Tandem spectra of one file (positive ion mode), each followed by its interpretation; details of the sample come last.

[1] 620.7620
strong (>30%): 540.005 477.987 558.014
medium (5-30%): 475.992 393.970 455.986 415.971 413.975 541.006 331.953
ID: Likely inorganic or metal-containing ion. Confidence 0.80. Eluted at 348 s.

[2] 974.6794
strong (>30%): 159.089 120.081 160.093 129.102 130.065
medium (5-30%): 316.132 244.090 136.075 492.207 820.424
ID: Not annotated. Eluted at 366 s.

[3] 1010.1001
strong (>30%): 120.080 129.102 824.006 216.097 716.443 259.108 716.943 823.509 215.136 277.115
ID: Unassigned. Eluted at 399 s.

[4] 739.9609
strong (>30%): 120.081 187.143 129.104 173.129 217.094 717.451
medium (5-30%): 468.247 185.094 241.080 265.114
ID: Not annotated. Eluted at 400 s.

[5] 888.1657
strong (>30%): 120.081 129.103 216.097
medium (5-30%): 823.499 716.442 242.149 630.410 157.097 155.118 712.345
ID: Unknown. Eluted at 402 s.

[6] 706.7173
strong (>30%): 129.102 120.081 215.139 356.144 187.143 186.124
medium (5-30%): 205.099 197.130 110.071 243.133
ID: Not annotated. Eluted at 402 s.

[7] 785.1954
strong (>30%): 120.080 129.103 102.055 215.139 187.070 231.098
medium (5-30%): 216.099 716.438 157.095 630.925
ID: Unassigned. Eluted at 405 s.

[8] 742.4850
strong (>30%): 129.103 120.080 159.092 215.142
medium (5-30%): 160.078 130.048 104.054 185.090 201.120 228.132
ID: Unassigned. Eluted at 409 s.

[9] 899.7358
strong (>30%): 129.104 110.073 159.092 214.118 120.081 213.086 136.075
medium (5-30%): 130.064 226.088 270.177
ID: Unassigned. Eluted at 412 s.

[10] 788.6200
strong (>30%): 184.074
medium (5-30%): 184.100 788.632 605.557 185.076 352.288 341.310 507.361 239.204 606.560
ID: Ion formula probably C44H87NO8P+. Confidence 0.58. Eluted at 729 s.
Peaks: m/z 605.557 C36H78O4P+ (loss of C8H9NO4); m/z 184.074 C12H10NO+

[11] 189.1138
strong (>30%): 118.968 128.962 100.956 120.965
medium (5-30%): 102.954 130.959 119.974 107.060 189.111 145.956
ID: Ion formula probably C10H13N4+. This scan alone may not settle the call. Much of the strong signal is not assigned to this ion. Eluted at 978 s.

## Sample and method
Sample origin: Homo sapiens
Instrument: maXis
Preparation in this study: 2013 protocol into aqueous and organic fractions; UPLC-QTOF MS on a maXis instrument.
Method: aqueous extract, maXis
Material: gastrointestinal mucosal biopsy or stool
Data set: Human dataset
Keywords: Human, Gastrointestinal tract
